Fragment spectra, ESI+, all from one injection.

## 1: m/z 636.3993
556.440(26)  539.416(55)[C28H59O9+ (loss of H3NO3S)]  257.248(12)[C16H33O2+]  177.112(21)[C8H17O4+]  175.133(11)[C9H19O3+]  133.086(57)[C6H13O3+]  117.091(38)[C6H13O2+]  89.060(100)[C4H9O2+]  87.044(10)[C4H7O2+]  85.101(18)[C6H13+]
Result: Likely CCCCCCCCCCCCOCCOCCOCCOCCOCCOCCOCCOCCOS(=O)(=O)O or a close isomer (C28H58O12S, [M+NH4]+). Class: Organic sulfuric acids and derivatives. Eluted at 687 s.
Candidates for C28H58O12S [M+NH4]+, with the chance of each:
CCCCCCCCCCCCOCCOCCOCCOCCOCCOCCOCCOCCOS(=O)(=O)O: 0.70
not listed: 0.30

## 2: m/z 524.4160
524.414(7)[C27H58NO8+ precursor]  479.395(15)[C26H55O7+ (loss of CH3NO)]  283.175(20)[C12H27O7+]  239.149(41)[C10H23O6+]  177.113(15)  133.086(70)  89.060(100)  85.101(14)[C6H13+]  83.086(6)[C6H11+]
Result: C27H58NO8+; most likely C27H54O8 as [M+NH4]+. No structure assigned. Eluted at 689 s.

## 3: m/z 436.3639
401.303(4)  223.118(25)[C9H19O6+]  195.123(100)[C8H19O5+]  177.113(5)  151.097(15)[C6H15O4+]  133.086(56)  117.055(14)[C5H9O3+]  107.071(6)[C4H11O3+]  89.060(77)  85.101(19)[C6H13+]
Result: C23H50NO6+; most likely C23H46O6 as [M+NH4]+. No structure assigned. Class: Carboxylic acids and derivatives. Eluted at 689 s.
Candidates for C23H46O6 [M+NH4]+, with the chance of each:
CCCCCCCCCCCCCCOCCOCCOCCOCCOC=O (in silico): 0.14
not listed: 0.86

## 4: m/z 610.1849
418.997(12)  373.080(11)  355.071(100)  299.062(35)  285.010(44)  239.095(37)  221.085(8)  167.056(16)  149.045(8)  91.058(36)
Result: Reads as siloxane background ion. Eluted at 691 s.

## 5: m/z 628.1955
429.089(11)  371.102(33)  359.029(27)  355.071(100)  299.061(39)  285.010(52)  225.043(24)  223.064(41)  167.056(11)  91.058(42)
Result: Reads as siloxane background ion. Eluted at 692 s.

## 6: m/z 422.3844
405.357(8)[C23H49O5+ (loss of NH3)]  387.327(8)  195.123(100)[C8H19O5+]  177.113(12)  151.097(7)[C6H15O4+]  133.086(49)  107.070(7)[C4H11O3+]  89.060(83)  85.101(28)[C6H13+]  83.086(4)[C6H11+]
Result: Tentatively 2-[2-[2-(2-pentadecoxyethoxy)ethoxy]ethoxy]ethanol, CCCCCCCCCCCCCCCOCCOCCOCCOCCO or a related isomer (C23H48O5, [M+NH4]+). Class: Organooxygen compounds. Eluted at 692 s.
Candidates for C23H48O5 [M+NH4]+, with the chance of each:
2-[2-[2-(2-pentadecoxyethoxy)ethoxy]ethoxy]ethanol, CCCCCCCCCCCCCCCOCCOCCOCCOCCO: 0.50
not listed: 0.50

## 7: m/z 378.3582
346.245(15)  290.220(6)  151.097(100)[C6H15O4+]  133.086(10)  89.060(81)  85.101(16)[C6H13+]
Result: Tentatively 2-[2-(2-pentadecoxyethoxy)ethoxy]ethanol, CCCCCCCCCCCCCCCOCCOCCOCCO or a related isomer (C21H44O4, [M+NH4]+). Eluted at 693 s.
Candidates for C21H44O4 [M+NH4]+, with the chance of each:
2-[2-(2-pentadecoxyethoxy)ethoxy]ethanol, CCCCCCCCCCCCCCCOCCOCCOCCO: 0.64
not listed: 0.36

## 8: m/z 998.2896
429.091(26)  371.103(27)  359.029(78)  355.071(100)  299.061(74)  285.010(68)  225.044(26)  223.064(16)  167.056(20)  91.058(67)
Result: Reads as siloxane background ion. Eluted at 696 s.

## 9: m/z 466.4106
449.383(11)  239.148(39)[C10H23O6+]  177.112(8)  151.098(7)[C6H15O4+]  133.086(69)  121.100(6)[C9H13+]  109.102(7)[C8H13+]  89.060(100)  85.101(25)[C6H13+]  83.086(8)[C6H11+]
Result: Tentatively CCCCCCCCCCCCCCCOCCOCCOCCOCCOCCO or a related isomer (C25H52O6, [M+NH4]+). Class: Organooxygen compounds. Eluted at 696 s.
Candidates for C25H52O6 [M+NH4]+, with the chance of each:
CCCCCCCCCCCCCCCOCCOCCOCCOCCOCCO: 0.51
not listed: 0.49

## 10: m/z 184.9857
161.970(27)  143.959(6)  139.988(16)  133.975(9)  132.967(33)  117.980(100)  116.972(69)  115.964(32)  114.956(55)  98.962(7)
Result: Reads as inorganic or metal-containing ion. Eluted at 697 s.

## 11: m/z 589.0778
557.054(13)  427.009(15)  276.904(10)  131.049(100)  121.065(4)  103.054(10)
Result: Neutral losses: CH4O to 557.054. Fragments with one fitting formula: 103.054 C8H7+. Eluted at 700 s.

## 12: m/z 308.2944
308.295(49)[C20H38NO+ precursor]  291.268(67)[C20H35O+ (loss of NH3)]  273.258(58)[C20H33+ (loss of H2O + NH3)]  133.102(32)[C10H13+ (loss of C10H25NO)]  121.102(32)[C9H13+ (loss of C11H25NO)]  109.101(64)[C8H13+ (loss of C12H25NO)]  97.101(50)[C7H13+]  95.086(100)[C7H11+]  83.086(59)[C6H11+]  81.070(92)[C6H9+]
Result: Tentatively the lipid FA 20:2 amide (C20H37NO, [M+H]+). Eluted at 701 s.

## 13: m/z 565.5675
565.568(15)[C36H73N2O2+ precursor]  327.338(18)[C20H43N2O+]  310.310(100)[C20H40NO+]  309.326(29)[C20H41N2+]  299.305(21)[C18H39N2O+]  282.279(100)[C18H36NO+]  281.295(28)[C18H37N2+]
Result: Likely N-[2-(hexadecanoylamino)ethyl]octadecanamide, CCCCCCCCCCCCCCCCCC(=O)NCCNC(=O)CCCCCCCCCCCCCCC or a close isomer (C36H72N2O2, [M+H]+). Class: Fatty Acyls. Eluted at 702 s.
Candidates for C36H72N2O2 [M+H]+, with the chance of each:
N-[2-(hexadecanoylamino)ethyl]octadecanamide, CCCCCCCCCCCCCCCCCC(=O)NCCNC(=O)CCCCCCCCCCCCCCC: 0.73
not listed: 0.27

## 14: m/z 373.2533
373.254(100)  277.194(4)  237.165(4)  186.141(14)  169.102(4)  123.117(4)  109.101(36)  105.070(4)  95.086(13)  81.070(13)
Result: Ranked ion formulas (unconfirmed): C27H33O+ (80% of fragment height). Under C27H33O+: fragments: 237.165 C18H21+, 169.102 C13H13+, 123.117 C9H15+, 109.101 C8H13+, 105.070 C8H9+, 95.086 C7H11+, 81.070 C6H9+. Eluted at 702 s.

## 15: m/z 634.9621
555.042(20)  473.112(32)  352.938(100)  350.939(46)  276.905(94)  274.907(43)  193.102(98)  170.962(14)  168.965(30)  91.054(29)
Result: Fragments with one fitting formula: 91.054 C7H7+. Eluted at 703 s.

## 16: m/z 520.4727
520.473(21)[C33H62NO3+ precursor]  474.431(9)[C31H56NO2+ (loss of C2H6O)]  439.340(5)  229.143(9)  200.165(100)[C11H22NO2+]  154.123(67)[C9H16NO+]  109.101(16)[C8H13+]  95.086(6)[C7H11+]
Result: C33H62NO3+; most likely C33H61NO3 as [M+H]+. No structure assigned. Eluted at 703 s.

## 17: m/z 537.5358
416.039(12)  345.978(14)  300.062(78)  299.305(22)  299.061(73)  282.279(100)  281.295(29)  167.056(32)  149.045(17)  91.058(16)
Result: C34H69N2O2+; most likely C34H68N2O2 as [M+H]+. No structure assigned. Much of the strong signal is not assigned to this ion. Eluted at 705 s.

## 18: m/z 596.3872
579.361(100)[C36H52O4P+ (loss of NH3)]  453.220(44)[C27H34O4P+ (loss of C9H21N)]  327.078(86)[C18H16O4P+]  85.101(8)[C6H13+]
Result: C36H55NO4P+; most likely C36H51O4P as [M+NH4]+. No structure assigned. Class: Organic phosphoric acids and derivatives. Eluted at 706 s.

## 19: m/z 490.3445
473.319(47)[C29H46O3P+ (loss of NH3)]  417.255(50)[C25H38O3P+ (loss of C4H11N)]  361.194(100)[C21H30O3P+ (loss of C8H19N)]  305.130(32)[C17H22O3P+ (loss of C12H27N)]  249.068(13)[C13H14O3P+]  109.101(5)[C8H13+]
Result: Tentative composition C29H49NO3P+. Class: Benzene and substituted derivatives. Eluted at 712 s.
Candidates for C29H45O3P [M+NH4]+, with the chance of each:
bis(2,4-ditert-butylphenyl) methyl phosphite, COP(Oc1ccc(C(C)(C)C)cc1C(C)(C)C)Oc1ccc(C(C)(C)C)cc1C(C)(C)C: 0.30
CC(C)(C)c1ccc(OP(C)(=O)Oc2ccc(C(C)(C)C)cc2C(C)(C)C)c(C(C)(C)C)c1: 0.11
not listed: 0.59

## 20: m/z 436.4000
419.373(48)[C24H51O5+ (loss of NH3)]  195.123(47)[C8H19O5+]  177.112(6)  133.086(38)  107.070(6)[C4H11O3+]  97.101(4)[C7H13+]  89.060(100)  85.101(16)[C6H13+]  83.086(4)[C6H11+]
Result: Likely 2-[2-[2-(2-hexadecoxyethoxy)ethoxy]ethoxy]ethanol, CCCCCCCCCCCCCCCCOCCOCCOCCOCCO or a close isomer (C24H50O5, [M+NH4]+). Eluted at 713 s.
Candidates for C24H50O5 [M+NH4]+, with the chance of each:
2-[2-[2-(2-hexadecoxyethoxy)ethoxy]ethoxy]ethanol, CCCCCCCCCCCCCCCCOCCOCCOCCOCCO: 0.73
not listed: 0.27

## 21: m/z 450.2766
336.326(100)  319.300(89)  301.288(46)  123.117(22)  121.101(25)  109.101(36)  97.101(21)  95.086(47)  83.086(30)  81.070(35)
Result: Fragments with one fitting formula: 123.117 C9H15+, 121.101 C9H13+, 109.101 C8H13+, 97.101 C7H13+, 95.086 C7H11+, 83.086 C6H11+, 81.070 C6H9+. Eluted at 714 s.

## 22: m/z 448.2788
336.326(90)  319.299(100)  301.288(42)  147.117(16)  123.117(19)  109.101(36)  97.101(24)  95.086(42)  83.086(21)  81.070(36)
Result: Fragments with one fitting formula: 147.117 C11H15+, 123.117 C9H15+, 109.101 C8H13+, 97.101 C7H13+, 95.086 C7H11+, 83.086 C6H11+, 81.070 C6H9+. Eluted at 714 s.

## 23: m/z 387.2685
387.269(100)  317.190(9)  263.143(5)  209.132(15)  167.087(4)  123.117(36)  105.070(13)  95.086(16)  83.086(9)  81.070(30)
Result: Ranked ion formulas (unconfirmed): C28H35O+ (92% of fragment height). Under C28H35O+: fragments: 317.190 C23H25O+, 263.143 C19H19O+, 209.132 C16H17+, 167.087 C13H11+, 123.117 C9H15+, 105.070 C8H9+, 95.086 C7H11+, 83.086 C6H11+, 81.070 C6H9+. Eluted at 715 s.

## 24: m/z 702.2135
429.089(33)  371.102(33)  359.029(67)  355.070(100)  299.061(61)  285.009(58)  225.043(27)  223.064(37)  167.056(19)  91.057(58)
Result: Reads as siloxane background ion. Eluted at 718 s.

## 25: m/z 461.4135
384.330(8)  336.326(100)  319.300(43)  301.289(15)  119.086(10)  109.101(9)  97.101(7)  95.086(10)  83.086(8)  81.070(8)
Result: Fragments with one fitting formula: 119.086 C9H11+, 109.101 C8H13+, 97.101 C7H13+, 95.086 C7H11+, 83.086 C6H11+, 81.070 C6H9+. Eluted at 719 s.

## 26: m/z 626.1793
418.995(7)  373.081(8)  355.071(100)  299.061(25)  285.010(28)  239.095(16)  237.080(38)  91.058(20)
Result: Reads as siloxane background ion. Eluted at 719 s.

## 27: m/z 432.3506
432.353(6)[C24H50NO3S+ precursor]  368.352(4)[C23H46NO2+ (loss of CH4OS)]  336.326(5)[C22H42NO+ (loss of C2H8O2S)]  319.301(5)[C22H39O+ (loss of C2H11NO2S)]  135.081(36)[C9H11O+]  129.055(4)[C6H9O3+]  119.086(100)[C9H11+]  107.086(11)[C8H11+]
Result: Tentative composition C24H50NO3S+. This scan alone may not settle the call. Eluted at 719 s.

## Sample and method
Source given for the study: environmental samples
Mass spectrometer: Q-Exactive
Study design: Non-targeted LC-MS/MS of dissolved organic matter extracts from seawater at a pier. Runs appear to cover different sample volumes or extraction amounts (100, 500, 1000, 1L1g) with five replicates each plus blanks.
Preparation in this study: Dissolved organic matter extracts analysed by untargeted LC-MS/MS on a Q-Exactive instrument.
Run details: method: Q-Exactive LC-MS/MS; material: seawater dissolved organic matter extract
Data set: DOM Scripps Pier - 02162016
MassIVE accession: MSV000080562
